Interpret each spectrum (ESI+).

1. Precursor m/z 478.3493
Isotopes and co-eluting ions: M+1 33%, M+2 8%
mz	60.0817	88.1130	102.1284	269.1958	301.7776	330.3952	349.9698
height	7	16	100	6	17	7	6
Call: By mass alone: 102.1284 C6H16N+, 88.1130 C5H14N+. Retention time: 162 s. Collision energy 40.

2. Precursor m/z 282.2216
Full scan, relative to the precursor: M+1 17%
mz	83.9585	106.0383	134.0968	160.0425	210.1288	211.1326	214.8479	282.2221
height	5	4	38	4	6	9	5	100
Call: Formula candidates: C20H28N+ (43% of fragment height). If right, neutral C20H27N, [M+H]+. Under C20H28N+: fragment formulas: 210.1288 C15H16N+, 134.0968 C9H12N+. Retention time: 170 s. Collision energy 40.

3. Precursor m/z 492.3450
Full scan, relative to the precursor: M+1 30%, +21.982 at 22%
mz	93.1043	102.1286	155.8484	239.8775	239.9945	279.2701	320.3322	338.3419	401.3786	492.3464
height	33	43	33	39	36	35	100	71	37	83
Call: Tentative composition C25H51NO6P+. Retention time: 171 s. Collision energy 40.

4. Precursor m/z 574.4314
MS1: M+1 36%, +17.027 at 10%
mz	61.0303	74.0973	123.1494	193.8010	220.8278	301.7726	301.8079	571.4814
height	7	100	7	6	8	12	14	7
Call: Formula candidates: C31H60NO8+ (33% of fragment height). By mass alone: 74.0973 C4H12N+. Retention time: 183 s. Collision energy 40.

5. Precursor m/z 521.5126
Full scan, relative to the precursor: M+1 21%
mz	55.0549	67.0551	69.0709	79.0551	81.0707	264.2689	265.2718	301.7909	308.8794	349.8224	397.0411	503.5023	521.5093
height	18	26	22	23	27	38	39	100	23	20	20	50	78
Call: Ion formula C34H66NO2+; adduct and structure open. The selected precursor is its M+1 isotope peak. Retention time: 184 s. Collision energy 40.

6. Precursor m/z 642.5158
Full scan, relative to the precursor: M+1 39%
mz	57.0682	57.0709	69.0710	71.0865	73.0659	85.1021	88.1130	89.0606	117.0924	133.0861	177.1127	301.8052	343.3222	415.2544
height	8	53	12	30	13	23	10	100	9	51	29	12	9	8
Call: [M+NH4]+ of C33H68O10; a weak lead is CCCCCCCCCCCCCCCOCCOCCOCCOCCOCCOCCOCCOCCOCCO or something close to it. Class: Organooxygen compounds. Retention time: 187 s. Collision energy 40.
Peak assignments: m/z 57.0709 C4H9+ | m/z 69.0710 C5H9+ | m/z 71.0865 C5H11+ | m/z 73.0659 C4H9O+ | m/z 85.1021 C6H13+ | m/z 89.0606 C4H9O2+ | m/z 117.0924 C6H13O2+ | m/z 133.0861 C6H13O3+ | m/z 177.1127 C8H17O4+ | m/z 343.3222 C21H43O3+
Possible structures for C33H68O10 [M+NH4]+ (probability): CCCCCCCCCCCCCCCOCCOCCOCCOCCOCCOCCOCCOCCOCCO, p=55% | something else, p=45%

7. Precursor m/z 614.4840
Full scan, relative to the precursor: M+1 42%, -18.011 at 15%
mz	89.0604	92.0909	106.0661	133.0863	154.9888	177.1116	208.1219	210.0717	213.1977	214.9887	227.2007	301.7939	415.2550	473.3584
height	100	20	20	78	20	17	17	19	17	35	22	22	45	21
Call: Tentative composition C31H68NO10+. Retention time: 194 s. Collision energy 40.

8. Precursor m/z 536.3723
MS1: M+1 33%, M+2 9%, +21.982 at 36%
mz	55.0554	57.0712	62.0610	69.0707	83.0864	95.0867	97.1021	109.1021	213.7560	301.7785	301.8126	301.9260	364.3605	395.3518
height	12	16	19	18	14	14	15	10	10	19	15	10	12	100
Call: Tentative composition C27H55NO7P+. This scan alone may not settle the call. Retention time: 196 s. Collision energy 40.

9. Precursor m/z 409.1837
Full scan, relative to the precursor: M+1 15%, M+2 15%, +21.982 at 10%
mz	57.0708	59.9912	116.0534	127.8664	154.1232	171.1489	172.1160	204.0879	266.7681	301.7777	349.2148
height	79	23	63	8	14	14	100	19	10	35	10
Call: By mass alone: 154.1232 C9H16NO+, 57.0708 C4H9+. Retention time: 196 s. Collision energy 40.

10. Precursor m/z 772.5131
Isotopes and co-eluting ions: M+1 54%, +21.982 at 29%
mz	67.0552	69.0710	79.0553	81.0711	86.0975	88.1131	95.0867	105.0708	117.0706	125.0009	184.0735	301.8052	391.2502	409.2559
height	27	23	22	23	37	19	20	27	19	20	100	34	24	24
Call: Tentative composition C41H75NO10P+. Retention time: 196 s. Collision energy 40.
Peak assignments: m/z 67.0552 C5H7+ | m/z 69.0710 C5H9+ | m/z 79.0553 C6H7+ | m/z 81.0711 C6H9+ | m/z 86.0975 C5H12N+ | m/z 88.1131 C5H14N+ | m/z 95.0867 C7H11+ | m/z 105.0708 C8H9+ | m/z 117.0706 C9H9+ | m/z 125.0009 C2H6O4P+ | m/z 184.0735 C5H15NO4P+ | m/z 391.2502 C23H35O5+ | m/z 409.2559 C30H33O+

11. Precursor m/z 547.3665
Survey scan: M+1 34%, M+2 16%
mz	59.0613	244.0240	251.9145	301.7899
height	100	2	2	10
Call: Tentative composition C31H52N2O4P+. This ion alone may not settle the call. Retention time: 200 s. Collision energy 40.
Peak assignments: m/z 59.0613 C2H7N2+

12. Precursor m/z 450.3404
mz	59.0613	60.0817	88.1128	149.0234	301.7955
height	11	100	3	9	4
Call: Tentative composition C26H45N2O4+. The selected precursor is its M+1 isotope peak. The spectrum may be mixed. Retention time: 212 s. Collision energy 40.

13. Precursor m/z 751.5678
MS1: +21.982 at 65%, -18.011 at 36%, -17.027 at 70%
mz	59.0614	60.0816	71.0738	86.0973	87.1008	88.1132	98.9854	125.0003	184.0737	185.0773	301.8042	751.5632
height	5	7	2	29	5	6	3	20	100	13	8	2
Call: Tentatively the lipid PC 32:0;O (C40H81NO9P, [M]+). The selected precursor is its M+1 isotope peak. Retention time: 245 s. Collision energy 40.

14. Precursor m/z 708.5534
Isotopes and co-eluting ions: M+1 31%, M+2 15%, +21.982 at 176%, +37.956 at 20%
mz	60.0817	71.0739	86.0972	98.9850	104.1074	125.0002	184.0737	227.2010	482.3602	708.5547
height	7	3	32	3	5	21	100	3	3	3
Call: By mass alone: 104.1074 C5H14NO+, 86.0972 C5H12N+, 60.0817 C3H10N+. Retention time: 247 s. Collision energy 40.

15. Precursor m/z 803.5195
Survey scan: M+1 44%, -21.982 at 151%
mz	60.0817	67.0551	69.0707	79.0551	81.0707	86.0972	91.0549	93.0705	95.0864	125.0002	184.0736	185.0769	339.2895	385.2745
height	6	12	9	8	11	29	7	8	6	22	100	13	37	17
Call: By mass alone: 95.0864 C7H11+, 93.0705 C7H9+, 91.0549 C7H7+, 86.0972 C5H12N+, 81.0707 C6H9+, 79.0551 C6H7+, 69.0707 C5H9+, 67.0551 C5H7+, 60.0817 C3H10N+. Retention time: 252 s. Collision energy 40.

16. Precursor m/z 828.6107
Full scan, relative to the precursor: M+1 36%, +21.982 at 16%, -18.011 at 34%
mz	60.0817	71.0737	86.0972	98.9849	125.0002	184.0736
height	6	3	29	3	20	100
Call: By mass alone: 86.0972 C5H12N+, 60.0817 C3H10N+. Retention time: 254 s. Collision energy 40.

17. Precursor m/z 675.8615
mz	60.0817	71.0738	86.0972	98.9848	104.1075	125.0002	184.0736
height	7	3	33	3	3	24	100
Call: By mass alone: 86.0972 C5H12N+, 60.0817 C3H10N+. The spectrum may be mixed. Retention time: 256 s. Collision energy 40.

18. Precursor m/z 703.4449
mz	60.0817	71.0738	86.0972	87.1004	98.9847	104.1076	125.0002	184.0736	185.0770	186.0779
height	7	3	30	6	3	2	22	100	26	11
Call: By mass alone: 86.0972 C5H12N+, 60.0817 C3H10N+. The spectrum may be mixed. Retention time: 266 s. Collision energy 40.

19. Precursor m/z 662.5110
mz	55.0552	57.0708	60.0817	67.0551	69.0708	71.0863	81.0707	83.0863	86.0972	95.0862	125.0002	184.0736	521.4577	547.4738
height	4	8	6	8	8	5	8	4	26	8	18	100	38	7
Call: By mass alone: 95.0862 C7H11+, 86.0972 C5H12N+, 81.0707 C6H9+, 69.0708 C5H9+, 67.0551 C5H7+, 60.0817 C3H10N+, 57.0708 C4H9+. The spectrum may be mixed. Retention time: 276 s. Collision energy 40.

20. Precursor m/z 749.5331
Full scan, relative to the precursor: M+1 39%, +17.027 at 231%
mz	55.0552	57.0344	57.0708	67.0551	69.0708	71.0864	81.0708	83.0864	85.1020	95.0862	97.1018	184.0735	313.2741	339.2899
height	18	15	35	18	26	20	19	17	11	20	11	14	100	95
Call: Ion formula C40H78O10P+; adduct and structure open. Class: Glycerophospholipids. Retention time: 281 s. Collision energy 40.
Peak assignments: m/z 55.0552 C4H7+ | m/z 57.0344 C3H5O+ | m/z 57.0708 C4H9+ | m/z 67.0551 C5H7+ | m/z 69.0708 C5H9+ | m/z 71.0864 C5H11+ | m/z 81.0708 C6H9+ | m/z 83.0864 C6H11+ | m/z 85.1020 C6H13+ | m/z 95.0862 C7H11+ | m/z 97.1018 C7H13+ | m/z 184.0735 C9H12O4+•

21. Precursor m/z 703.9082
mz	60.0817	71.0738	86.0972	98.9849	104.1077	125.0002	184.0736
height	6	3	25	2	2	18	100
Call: By mass alone: 86.0972 C5H12N+, 60.0817 C3H10N+. The spectrum may be mixed. Retention time: 291 s. Collision energy 40.

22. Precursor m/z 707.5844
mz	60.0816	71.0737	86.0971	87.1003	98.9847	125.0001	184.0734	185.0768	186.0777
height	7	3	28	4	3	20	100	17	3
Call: By mass alone: 86.0971 C5H12N+, 60.0816 C3H10N+. The spectrum may be mixed. Retention time: 293 s. Collision energy 40.

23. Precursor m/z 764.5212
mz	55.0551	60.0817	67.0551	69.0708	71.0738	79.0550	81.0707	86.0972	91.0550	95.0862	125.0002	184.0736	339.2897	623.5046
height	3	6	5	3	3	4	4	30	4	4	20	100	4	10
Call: Tentative composition C43H75NO8P+. Class: Glycerophospholipids. The spectrum may be mixed. Retention time: 294 s. Collision energy 40.
Peak assignments: m/z 60.0817 C3H10N+ | m/z 67.0551 C5H7+ | m/z 79.0550 C6H7+ | m/z 81.0707 C6H9+ | m/z 86.0972 C5H12N+ | m/z 91.0550 C7H7+ | m/z 125.0002 C2H6O4P+ | m/z 184.0736 C5H15NO4P+

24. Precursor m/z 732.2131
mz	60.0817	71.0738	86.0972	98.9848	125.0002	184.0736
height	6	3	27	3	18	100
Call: By mass alone: 86.0972 C5H12N+, 60.0817 C3H10N+. The spectrum may be mixed. Retention time: 299 s. Collision energy 40.

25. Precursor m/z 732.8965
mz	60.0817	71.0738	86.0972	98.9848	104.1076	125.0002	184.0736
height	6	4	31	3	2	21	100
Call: By mass alone: 86.0972 C5H12N+, 60.0817 C3H10N+. The spectrum may be mixed. Retention time: 300 s. Collision energy 40.

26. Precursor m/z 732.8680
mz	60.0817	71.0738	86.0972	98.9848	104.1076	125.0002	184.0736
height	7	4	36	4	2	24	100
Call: By mass alone: 86.0972 C5H12N+, 60.0817 C3H10N+. The spectrum may be mixed. Retention time: 301 s. Collision energy 40.

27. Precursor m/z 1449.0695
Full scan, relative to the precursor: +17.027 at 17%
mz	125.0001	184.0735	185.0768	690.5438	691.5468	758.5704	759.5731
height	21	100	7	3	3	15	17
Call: Probably PE 34:2, C39H74NO8P, as [2M+NH4]+. This ion alone may not settle the call. Retention time: 311 s. Collision energy 40.
Peak assignments: m/z 125.0001 C2H6O4P+ | m/z 184.0735 C7H10N3O3+

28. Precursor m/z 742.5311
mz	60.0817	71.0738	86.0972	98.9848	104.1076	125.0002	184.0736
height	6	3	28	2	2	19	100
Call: By mass alone: 86.0972 C5H12N+, 60.0817 C3H10N+. The spectrum may be mixed. Retention time: 316 s. Collision energy 40.

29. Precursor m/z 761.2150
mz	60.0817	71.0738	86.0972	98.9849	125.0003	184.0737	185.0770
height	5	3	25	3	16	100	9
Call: By mass alone: 86.0972 C5H12N+, 60.0817 C3H10N+. The spectrum may be mixed. Retention time: 339 s. Collision energy 40.

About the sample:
Sample origin: Homo sapiens
Mass spectrometer: Thermo Q Exactive HF hybrid Orbitrap
This injection: time: 4 days; treatment: mock infection (DMEM only); strain: A549; material: A549 cells
Data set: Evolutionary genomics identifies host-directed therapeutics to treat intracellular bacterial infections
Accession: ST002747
